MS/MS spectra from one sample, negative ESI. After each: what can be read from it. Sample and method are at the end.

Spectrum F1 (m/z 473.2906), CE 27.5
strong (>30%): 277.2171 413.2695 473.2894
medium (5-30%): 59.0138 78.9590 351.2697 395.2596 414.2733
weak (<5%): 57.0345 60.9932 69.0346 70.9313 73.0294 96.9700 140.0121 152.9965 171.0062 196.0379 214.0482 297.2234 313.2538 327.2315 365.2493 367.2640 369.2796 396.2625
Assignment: Tentative composition C28H41O6-.
Assigned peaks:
  59.0138 C2H3O2-
  73.0294 C3H5O2-
  277.2171 C18H29O2-
  351.2697 C25H35O-
  367.2640 C25H35O2-
  395.2596 C26H35O3- (loss of C2H6O3)
  413.2695 C26H37O4- (loss of C2H4O2)
  473.2894 precursor

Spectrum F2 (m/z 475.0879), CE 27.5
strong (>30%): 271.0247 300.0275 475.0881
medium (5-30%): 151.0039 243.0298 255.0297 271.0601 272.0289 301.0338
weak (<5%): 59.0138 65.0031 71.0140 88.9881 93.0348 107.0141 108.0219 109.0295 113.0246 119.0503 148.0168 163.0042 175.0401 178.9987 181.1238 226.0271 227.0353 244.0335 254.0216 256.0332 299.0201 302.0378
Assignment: [M-H]- of C22H20O12; a weak lead is CC(=O)OC1C(CO)OC(Oc2c(-c3ccc(O)c(O)c3)oc3cc(O)cc(O)c3c2=O)C1O or something close to it. Likely class: Flavonoids.
Assigned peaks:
  59.0138 C2H3O2-
  243.0298 C13H7O5-
  300.0275 C15H8O7-•
  475.0881 precursor

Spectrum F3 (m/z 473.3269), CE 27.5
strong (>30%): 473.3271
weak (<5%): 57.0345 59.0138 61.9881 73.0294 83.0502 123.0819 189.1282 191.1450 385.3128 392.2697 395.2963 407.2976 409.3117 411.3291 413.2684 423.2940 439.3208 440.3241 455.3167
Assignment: Ion formula C29H45O5-; adduct and structure open.
Assigned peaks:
  57.0345 C3H5O-
  59.0138 C2H3O2-
  73.0294 C3H5O2-
  83.0502 C5H7O-
  123.0819 C8H11O-
  189.1282 C13H17O-
  191.1450 C13H19O-
  385.3128 C26H41O2- (loss of C3H4O3)
  395.2963 C27H39O2- (loss of C2H6O3)
  409.3117 C28H41O2- (loss of CH2O2 + H2O)
  455.3167 C29H43O4- (loss of H2O)
  473.3271 precursor

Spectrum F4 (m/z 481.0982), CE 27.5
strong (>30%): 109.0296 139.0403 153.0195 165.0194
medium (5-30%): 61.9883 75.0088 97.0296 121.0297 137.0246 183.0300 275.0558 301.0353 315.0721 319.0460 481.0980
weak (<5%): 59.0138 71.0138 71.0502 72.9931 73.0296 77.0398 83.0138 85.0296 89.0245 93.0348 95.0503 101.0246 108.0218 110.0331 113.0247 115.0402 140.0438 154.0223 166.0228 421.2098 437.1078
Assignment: [M-H]- of C21H22O13; a weak lead is O=C(O)Cc1c(O)cc(OC2OC(CO)C(O)C(O)C2O)cc1OC(=O)c1ccc(O)c(O)c1 or something close to it. Likely class: Tannins.
Assigned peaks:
  59.0138 C2H3O2-
  75.0088 C2H3O3-
  97.0296 C5H5O2-
  109.0296 C6H5O2-
  121.0297 C7H5O2-
  137.0246 C7H5O3-
  139.0403 C7H7O3-
  153.0195 C7H5O4-
  165.0194 C8H5O4-
  183.0300 C8H7O5-
  275.0558 C14H11O6-
  301.0353 C15H9O7-
  315.0721 C13H15O9-
  319.0460 C15H11O8-
  481.0980 precursor

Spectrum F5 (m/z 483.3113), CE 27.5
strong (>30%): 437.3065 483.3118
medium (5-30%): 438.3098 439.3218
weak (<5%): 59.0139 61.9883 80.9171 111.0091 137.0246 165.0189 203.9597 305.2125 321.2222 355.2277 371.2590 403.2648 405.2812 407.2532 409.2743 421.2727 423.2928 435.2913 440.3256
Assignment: Tentative composition C30H43O5-.
Assigned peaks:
  437.3065 C29H41O3- (loss of CH2O2)
  439.3218 C29H43O3- (loss of CO2)
  483.3118 precursor

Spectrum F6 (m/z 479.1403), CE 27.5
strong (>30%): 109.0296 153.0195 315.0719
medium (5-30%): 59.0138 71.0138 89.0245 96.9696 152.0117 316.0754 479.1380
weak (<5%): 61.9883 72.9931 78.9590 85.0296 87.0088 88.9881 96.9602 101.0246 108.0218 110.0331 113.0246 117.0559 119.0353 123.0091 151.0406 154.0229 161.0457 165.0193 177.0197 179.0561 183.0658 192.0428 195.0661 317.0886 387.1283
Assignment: Tentative composition C19H27O14-.
Assigned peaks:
  59.0138 C2H3O2-
  71.0138 C3H3O2-
  89.0245 C3H5O3-
  101.0246 C4H5O3-
  109.0296 C6H5O2-
  152.0117 C7H4O4-•
  153.0195 C7H5O4-
  315.0719 C13H15O9-
  479.1380 precursor
Ranked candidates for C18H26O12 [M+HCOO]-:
  OCC1OC(Oc2ccccc2OC2OC(CO)C(O)C(O)C2O)C(O)C(O)C1O: 5%
  OCC1OC(OC2C(Oc3ccccc3O)OC(CO)C(O)C2O)C(O)C(O)C1O: 4%
  OCC1OC(OCC2OC(Oc3ccc(O)cc3)C(O)C(O)C2O)C(O)C(O)C1O: 3%
  not listed: 88%

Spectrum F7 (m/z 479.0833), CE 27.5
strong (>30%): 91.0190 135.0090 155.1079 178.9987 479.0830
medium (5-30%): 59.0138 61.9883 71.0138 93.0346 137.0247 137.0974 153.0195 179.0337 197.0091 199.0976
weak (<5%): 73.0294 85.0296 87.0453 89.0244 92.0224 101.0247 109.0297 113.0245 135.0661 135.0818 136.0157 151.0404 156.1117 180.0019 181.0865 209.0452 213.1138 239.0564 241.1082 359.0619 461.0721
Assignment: Tentative composition C21H19O13-.
Assigned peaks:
  59.0138 C2H3O2-
  71.0138 C3H3O2-
  93.0346 C6H5O-
  137.0247 C7H5O3-
  137.0974 C9H13O-
  153.0195 C7H5O4-
  197.0091 C8H5O6-
  239.0564 C11H11O6-
  479.0830 precursor

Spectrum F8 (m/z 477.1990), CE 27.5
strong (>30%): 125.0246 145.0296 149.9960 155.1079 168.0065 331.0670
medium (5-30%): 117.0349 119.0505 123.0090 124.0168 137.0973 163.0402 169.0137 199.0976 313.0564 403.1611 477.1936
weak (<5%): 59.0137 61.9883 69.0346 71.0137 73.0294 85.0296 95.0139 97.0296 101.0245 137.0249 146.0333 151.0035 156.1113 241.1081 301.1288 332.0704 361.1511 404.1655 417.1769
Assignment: Fragments with one fitting formula: 155.1079 C9H15O2-, 137.0973 C9H13O-, 125.0246 C6H5O3-. Ranked ion formulas (unconfirmed): C21H33O12- 0.38; C22H29N4O8- 0.09.

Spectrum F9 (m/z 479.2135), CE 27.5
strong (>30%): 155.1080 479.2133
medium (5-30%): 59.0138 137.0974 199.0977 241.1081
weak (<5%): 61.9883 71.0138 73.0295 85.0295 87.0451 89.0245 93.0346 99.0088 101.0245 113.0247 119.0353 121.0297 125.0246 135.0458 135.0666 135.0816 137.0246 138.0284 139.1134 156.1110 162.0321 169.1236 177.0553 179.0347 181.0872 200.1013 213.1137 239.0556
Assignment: Precursor loses C12H20O10 to 155.1080. Ranked ion formulas (unconfirmed): C21H35O12- 0.88; C22H31N4O8- 0.11. Under C21H35O12-: main product ions: 241.1081 C12H17O5-, 199.0977 C10H15O4-, 155.1080 C9H15O2-, 137.0974 C9H13O-, 101.0245 C4H5O3-, 89.0245 C3H5O3-, 87.0451 C4H7O2-, 73.0295 C3H5O2-, 71.0138 C3H3O2-, 59.0138 C2H3O2-.

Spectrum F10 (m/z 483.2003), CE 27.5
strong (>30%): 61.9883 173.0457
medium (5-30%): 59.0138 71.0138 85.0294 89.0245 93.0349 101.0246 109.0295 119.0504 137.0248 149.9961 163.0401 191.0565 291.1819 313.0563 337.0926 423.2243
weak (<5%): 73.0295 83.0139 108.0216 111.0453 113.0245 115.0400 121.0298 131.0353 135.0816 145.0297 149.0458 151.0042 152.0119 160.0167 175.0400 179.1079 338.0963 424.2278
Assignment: Fragments with one fitting formula: 173.0457 C7H9O5-, 109.0295 C6H5O2-, 101.0246 C4H5O3-, 93.0349 C6H5O-, 89.0245 C3H5O3-, 85.0294 C4H5O2-, 71.0138 C3H3O2-, 59.0138 C2H3O2-.

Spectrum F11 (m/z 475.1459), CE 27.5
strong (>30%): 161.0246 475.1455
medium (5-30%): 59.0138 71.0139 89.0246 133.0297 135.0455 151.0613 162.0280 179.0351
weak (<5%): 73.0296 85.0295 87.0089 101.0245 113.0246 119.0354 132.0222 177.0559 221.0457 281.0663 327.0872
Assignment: [M-H]- of C20H28O13; a weak lead is O=C(C=Cc1ccc(O)c(O)c1)OCC1OC(OCC(O)C(O)C(O)CO)C(O)C(O)C1O or something close to it. Likely class: Fatty Acyls.
Assigned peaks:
  59.0138 C2H3O2-
  71.0139 C3H3O2-
  89.0246 C3H5O3-
  133.0297 C8H5O2-
  135.0455 C8H7O2-
  151.0613 C5H11O5-
  161.0246 C9H5O3-
  179.0351 C9H7O4-
  475.1455 precursor
Ranked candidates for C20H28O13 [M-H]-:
  O=C(C=Cc1ccc(O)c(O)c1)OCC1OC(OCC(O)C(O)C(O)CO)C(O)C(O)C1O: 30%
  not listed: 70%

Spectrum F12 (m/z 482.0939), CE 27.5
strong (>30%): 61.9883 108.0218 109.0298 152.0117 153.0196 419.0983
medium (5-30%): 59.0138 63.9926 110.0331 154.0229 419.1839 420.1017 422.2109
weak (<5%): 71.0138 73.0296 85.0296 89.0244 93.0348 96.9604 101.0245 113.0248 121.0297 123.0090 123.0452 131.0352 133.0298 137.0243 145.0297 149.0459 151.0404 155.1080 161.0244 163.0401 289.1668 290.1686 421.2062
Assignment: Fragments with one fitting formula: 109.0298 C6H5O2-, 59.0138 C2H3O2-.

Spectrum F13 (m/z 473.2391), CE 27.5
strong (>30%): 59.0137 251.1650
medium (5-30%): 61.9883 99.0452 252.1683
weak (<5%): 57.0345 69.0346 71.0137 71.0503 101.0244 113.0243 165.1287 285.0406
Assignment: Tentative composition C23H37O10-.
Assigned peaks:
  59.0137 C2H3O2-
  99.0452 C5H7O2-
  251.1650 C15H23O3-

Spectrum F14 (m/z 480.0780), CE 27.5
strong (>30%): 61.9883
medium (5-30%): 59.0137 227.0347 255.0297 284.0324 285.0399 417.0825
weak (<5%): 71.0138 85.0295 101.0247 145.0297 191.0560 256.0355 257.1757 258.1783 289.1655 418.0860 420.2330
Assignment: Fragments with one fitting formula: 59.0137 C2H3O2-.

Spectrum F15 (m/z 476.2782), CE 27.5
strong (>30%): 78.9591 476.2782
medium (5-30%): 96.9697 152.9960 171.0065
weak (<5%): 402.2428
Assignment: [M-H]- of C23H44NO7P; probably GP-NAE 18:2, CCCCCC=CCC=CCCCCCCCC(=O)NCCOP(=O)(O)OCC(O)CO or a near isomer. Likely class: Glycerophospholipids.
Assigned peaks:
  78.9591 O3P-
  96.9697 H2O4P-
  152.9960 C3H6O5P-
  171.0065 C3H8O6P-
  476.2782 precursor
Ranked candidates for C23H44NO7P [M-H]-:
  GP-NAE 18:2, CCCCCC=CCC=CCCCCCCCC(=O)NCCOP(=O)(O)OCC(O)CO: 78%
  not listed: 22%

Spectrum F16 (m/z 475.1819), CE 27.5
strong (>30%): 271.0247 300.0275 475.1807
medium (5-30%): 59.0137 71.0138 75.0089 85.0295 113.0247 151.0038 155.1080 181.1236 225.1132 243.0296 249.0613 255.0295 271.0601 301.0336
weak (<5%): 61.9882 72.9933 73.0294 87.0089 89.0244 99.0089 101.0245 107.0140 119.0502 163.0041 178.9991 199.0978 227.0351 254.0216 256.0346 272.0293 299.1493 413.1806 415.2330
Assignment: Fragments with one fitting formula: 155.1080 C9H15O2-, 113.0247 C5H5O3-, 85.0295 C4H5O2-, 75.0089 C2H3O3-, 71.0138 C3H3O2-, 59.0137 C2H3O2-.
